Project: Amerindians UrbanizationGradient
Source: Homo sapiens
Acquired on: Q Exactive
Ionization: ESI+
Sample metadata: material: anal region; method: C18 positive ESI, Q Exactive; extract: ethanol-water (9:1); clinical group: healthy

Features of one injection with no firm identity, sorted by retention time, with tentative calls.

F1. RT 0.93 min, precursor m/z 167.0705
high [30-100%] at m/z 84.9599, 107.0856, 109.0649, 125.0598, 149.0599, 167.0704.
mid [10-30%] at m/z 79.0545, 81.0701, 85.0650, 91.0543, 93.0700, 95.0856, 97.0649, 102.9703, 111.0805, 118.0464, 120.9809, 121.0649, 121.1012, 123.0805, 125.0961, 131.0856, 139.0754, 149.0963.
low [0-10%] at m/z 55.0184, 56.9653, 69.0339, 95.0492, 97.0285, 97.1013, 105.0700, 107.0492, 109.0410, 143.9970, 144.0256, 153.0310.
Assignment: Neutral losses: H2O to 149.0599, C2H2O to 125.0598, CH2O2 to 121.0649, C2H2O3 to 93.0700. Likely formula C9H10O3 ([M+H]+, ion C9H11O3+). Confidence 0.84.
Candidates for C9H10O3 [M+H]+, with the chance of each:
3-phenyllactic acid, O=C(O)C(O)Cc1ccccc1: 0.06
3-[5-(hydroxymethyl)furan-2-yl]-2-methylprop-2-enal, CC(C=O)=Cc1ccc(CO)o1: 0.04
none of these: 0.90

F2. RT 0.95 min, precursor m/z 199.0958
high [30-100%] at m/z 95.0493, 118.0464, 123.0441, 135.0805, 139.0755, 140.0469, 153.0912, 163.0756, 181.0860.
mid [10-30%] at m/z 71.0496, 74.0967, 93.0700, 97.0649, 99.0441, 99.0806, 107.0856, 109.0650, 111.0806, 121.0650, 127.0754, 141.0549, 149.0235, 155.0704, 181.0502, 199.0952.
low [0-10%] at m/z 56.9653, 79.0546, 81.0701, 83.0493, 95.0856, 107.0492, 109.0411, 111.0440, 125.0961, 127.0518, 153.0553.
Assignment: Neutral losses: H2O to 181.0860, 2 H2O to 163.0756, CH2O2 to 153.0912, C2H4O2 to 139.0755. Ion formula C10H15O4+; adduct and structure open. This scan alone may not settle the call. Confidence 0.96.

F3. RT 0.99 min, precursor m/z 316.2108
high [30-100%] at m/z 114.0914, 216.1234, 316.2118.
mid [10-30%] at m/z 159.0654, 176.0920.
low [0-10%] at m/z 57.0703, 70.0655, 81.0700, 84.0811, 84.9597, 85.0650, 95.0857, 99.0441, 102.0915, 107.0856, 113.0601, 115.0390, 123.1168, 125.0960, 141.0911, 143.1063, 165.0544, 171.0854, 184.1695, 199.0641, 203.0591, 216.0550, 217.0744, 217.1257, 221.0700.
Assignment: Tentatively COC(=O)CCC(=O)OCCN1C(C)(C)CC(O)CC1(C)C (C16H29NO5, [M+H]+). Confidence 0.62.
Candidates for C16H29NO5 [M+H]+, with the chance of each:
COC(=O)CCC(=O)OCCN1C(C)(C)CC(O)CC1(C)C: 0.62
C=C(CC(=O)OC)OOCCN1C(C)(C)CC(O)CC1(C)C: 0.06
COC(=O)CCC(=O)OCCN1C(C)(C)CCC(O)C1(C)C: 0.03
none of these: 0.29

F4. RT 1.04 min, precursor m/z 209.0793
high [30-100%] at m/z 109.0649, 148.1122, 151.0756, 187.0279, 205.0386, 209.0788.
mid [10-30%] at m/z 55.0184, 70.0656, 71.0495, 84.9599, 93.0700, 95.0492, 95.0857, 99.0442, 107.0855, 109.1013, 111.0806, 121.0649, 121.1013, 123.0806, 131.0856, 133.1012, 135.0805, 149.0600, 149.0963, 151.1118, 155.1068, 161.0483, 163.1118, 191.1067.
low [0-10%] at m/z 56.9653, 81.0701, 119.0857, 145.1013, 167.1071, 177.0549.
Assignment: Small ions: 131.0856 C10H11+, 109.1013 C8H13+, 107.0855 C8H11+, 95.0857 C7H11+, 93.0700 C7H9+, 71.0495 C4H7O+, 70.0656 C4H8N+, 55.0184 C3H3O+. Commonly read as 70.0656 (proline immonium), though other structures fit. No formula scored well. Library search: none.

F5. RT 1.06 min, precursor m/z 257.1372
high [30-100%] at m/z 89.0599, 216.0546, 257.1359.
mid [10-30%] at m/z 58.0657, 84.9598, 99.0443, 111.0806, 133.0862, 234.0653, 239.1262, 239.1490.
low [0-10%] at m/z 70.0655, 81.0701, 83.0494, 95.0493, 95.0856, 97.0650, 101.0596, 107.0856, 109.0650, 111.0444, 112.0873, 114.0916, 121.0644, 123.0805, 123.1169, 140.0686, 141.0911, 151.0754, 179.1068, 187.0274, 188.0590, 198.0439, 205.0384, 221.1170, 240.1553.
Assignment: Neutral losses: H2O to 239.1262, 2 H2O to 221.1170, C6H10O5 to 95.0856. Small ions: 123.1169 C9H15+, 114.0916 C6H12NO+, 111.0444 C6H7O2+, 109.0650 C7H9O+, 95.0856 C7H11+, 89.0599 C4H9O2+, 70.0655 C4H8N+, 58.0657 C3H8N+. Commonly read as 89.0599 (polyethylene glycol unit), though other structures fit. No formula scored well. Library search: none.

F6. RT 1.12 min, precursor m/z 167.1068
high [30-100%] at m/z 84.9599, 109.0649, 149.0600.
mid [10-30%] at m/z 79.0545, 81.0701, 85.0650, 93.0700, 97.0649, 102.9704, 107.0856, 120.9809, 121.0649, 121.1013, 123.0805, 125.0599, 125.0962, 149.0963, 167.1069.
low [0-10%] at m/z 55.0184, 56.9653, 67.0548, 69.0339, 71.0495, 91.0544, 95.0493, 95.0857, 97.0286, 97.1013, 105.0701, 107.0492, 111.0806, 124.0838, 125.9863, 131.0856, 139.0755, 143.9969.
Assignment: Neutral losses: C3H6 to 125.0599, C2H6O to 121.0649, C2H4O2 to 107.0856. Likely formula C10H14O2 ([M+H]+, ion C10H15O2+). Confidence 0.83.

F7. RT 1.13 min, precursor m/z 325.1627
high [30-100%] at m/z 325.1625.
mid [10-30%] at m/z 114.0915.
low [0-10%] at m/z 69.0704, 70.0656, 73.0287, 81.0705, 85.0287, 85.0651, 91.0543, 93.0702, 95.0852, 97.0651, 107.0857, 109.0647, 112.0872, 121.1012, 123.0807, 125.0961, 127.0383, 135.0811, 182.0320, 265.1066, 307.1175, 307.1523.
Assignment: Neutral losses: H2O to 307.1523. Small ions: 107.0857 C8H11+, 97.0651 C6H9O+, 95.0852 C7H11+, 93.0702 C7H9+, 85.0651 C5H9O+, 81.0705 C6H9+, 70.0656 C4H8N+, 69.0704 C5H9+. Commonly read as 70.0656 (proline immonium), though other structures fit. No formula scored well. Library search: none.

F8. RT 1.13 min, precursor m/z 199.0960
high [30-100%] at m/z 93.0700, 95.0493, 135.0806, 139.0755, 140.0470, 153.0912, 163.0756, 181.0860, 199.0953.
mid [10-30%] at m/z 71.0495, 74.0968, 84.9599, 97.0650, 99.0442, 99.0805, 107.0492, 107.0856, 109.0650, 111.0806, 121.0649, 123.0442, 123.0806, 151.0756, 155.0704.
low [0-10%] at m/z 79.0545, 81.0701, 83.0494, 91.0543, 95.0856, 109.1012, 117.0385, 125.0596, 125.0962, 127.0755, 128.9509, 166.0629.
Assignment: Neutral losses: H2O to 181.0860, 2 H2O to 163.0756, CH2O2 to 153.0912, C2H4O2 to 139.0755. Ion formula C10H15O4+; adduct and structure open. This scan alone may not settle the call. Confidence 0.97.
